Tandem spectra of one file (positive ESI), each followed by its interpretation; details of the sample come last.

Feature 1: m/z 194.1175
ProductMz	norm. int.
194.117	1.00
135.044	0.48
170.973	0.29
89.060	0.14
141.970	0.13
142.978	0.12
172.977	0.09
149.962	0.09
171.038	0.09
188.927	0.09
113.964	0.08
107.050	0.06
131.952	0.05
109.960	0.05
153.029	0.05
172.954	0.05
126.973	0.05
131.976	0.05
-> Ion formula C11H16NO2+; adduct and structure open. tR 505 s.

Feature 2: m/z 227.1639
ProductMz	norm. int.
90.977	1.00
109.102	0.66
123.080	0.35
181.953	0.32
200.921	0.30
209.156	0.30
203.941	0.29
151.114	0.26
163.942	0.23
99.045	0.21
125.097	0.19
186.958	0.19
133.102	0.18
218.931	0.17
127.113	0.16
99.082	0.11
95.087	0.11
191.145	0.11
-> Fragments with one fitting formula: 109.102 C8H13+. No confident formula. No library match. tR 506 s.

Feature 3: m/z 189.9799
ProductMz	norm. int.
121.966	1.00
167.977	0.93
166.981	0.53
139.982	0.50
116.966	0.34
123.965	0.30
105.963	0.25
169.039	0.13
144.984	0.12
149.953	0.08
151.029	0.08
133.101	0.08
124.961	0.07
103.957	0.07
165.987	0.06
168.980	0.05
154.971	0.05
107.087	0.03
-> Reads as inorganic or metal-containing ion. tR 507 s.

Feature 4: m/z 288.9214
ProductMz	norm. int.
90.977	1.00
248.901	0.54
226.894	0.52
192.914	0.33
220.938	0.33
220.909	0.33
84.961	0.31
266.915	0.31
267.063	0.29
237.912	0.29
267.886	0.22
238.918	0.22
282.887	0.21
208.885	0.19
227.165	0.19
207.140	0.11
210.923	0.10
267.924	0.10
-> Reads as inorganic or metal-containing ion. tR 512 s.

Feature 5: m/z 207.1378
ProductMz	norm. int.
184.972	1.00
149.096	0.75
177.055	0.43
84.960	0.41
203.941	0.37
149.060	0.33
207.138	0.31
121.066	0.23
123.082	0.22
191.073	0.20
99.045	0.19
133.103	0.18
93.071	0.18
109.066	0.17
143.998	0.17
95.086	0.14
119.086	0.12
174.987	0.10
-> Tentative composition C13H19O2+. The call may need more than this one scan. Some main peaks are unassigned, so the spectrum may be mixed. tR 512 s.

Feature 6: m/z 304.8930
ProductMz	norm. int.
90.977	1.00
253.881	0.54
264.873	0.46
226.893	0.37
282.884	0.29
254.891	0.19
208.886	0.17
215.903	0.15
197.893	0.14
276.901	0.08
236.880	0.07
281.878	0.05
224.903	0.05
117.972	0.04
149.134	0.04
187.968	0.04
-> Reads as inorganic or metal-containing ion. tR 517 s.

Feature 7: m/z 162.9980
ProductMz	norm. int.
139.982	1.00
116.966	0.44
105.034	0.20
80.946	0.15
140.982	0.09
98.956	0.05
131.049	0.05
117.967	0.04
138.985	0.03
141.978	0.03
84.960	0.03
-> Reads as inorganic or metal-containing ion. tR 518 s.

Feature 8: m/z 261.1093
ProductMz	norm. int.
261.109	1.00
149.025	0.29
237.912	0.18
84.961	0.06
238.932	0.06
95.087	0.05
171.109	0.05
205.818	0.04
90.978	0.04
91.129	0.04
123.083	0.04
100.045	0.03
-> Reads as inorganic or metal-containing ion. This scan alone may not settle the call. tR 518 s.

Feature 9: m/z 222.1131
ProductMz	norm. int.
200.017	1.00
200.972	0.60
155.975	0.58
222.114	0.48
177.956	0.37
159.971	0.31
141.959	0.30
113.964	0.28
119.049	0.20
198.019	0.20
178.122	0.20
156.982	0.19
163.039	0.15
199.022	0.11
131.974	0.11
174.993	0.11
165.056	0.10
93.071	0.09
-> Tentative composition C12H16NO3+. The call may need more than this one scan. Some main peaks are unassigned, so the spectrum may be mixed. tR 519 s.

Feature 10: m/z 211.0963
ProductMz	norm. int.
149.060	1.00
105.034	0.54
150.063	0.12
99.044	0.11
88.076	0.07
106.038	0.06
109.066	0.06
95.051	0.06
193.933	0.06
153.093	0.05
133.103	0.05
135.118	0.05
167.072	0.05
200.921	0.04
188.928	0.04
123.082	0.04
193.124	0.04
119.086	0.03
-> [M+H]+ of C11H14O4; best candidate, uncertain: 2-(2-Hydroxyethoxy)ethyl benzoate, O=C(OCCOCCO)c1ccccc1. Likely class: Benzene and substituted derivatives. tR 519 s.
Fragment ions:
  99.044: C5H7O2+
  105.034: C7H5O+
  149.060: C9H9O2+ loss of C2H6O2
Candidates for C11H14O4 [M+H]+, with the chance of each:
  2-(2-Hydroxyethoxy)ethyl benzoate, O=C(OCCOCCO)c1ccccc1: 0.63
  not listed: 0.37

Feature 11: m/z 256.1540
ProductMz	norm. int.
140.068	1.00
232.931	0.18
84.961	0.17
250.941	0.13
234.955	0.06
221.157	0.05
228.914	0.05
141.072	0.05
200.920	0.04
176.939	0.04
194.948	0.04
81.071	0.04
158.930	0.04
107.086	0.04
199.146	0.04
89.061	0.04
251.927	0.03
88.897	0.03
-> Tentative composition C13H22NO4+. The call may need more than this one scan. Some main peaks are unassigned, so the spectrum may be mixed. tR 520 s.

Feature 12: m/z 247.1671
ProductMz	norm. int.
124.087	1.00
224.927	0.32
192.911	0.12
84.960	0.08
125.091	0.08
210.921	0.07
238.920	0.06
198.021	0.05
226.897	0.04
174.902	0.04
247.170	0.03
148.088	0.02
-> Tentative composition C12H19N6+. tR 520 s.
Fragment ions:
  124.087: C6H10N3+

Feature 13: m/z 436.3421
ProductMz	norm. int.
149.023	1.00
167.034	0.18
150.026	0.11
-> Likely formula C26H42O4 ([M+NH4]+, ion C26H46NO4+). tR 524 s.
Fragment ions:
  149.023: C8H5O3+
  167.034: C8H7O4+
Candidates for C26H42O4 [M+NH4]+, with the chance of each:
  Dinonyl phthalate, CCCCCCCCCOC(=O)c1ccccc1C(=O)OCCCCCCCCC: 0.10
  dinonan-2-yl benzene-1,3-dicarboxylate, CCCCCCCC(C)OC(=O)c1cccc(C(=O)OC(C)CCCCCCC)c1: 0.03
  Di(2,6-dimethyl-4-heptyl) phthalate, CC(C)CC(CC(C)C)OC(=O)c1ccccc1C(=O)OC(CC(C)C)CC(C)C: 0.03
  not listed: 0.84

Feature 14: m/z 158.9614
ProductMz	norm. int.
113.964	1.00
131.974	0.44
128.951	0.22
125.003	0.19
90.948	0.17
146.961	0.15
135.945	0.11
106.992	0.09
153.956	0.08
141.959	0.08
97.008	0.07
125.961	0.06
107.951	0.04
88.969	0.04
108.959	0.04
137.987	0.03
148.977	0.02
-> Reads as inorganic or metal-containing ion. tR 525 s.

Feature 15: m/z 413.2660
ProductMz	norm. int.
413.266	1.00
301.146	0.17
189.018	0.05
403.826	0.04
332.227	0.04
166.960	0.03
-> Tentative composition C24H38NaO4+. tR 526 s.

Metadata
Source given for the study: drinking fountain
Instrument: Q Exactive
Preparation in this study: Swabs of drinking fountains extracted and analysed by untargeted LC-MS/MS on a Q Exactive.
Setting: public drinking fountain
Material: drinking fountain swab
Study: Wide MS Course Human Habitat Group 5
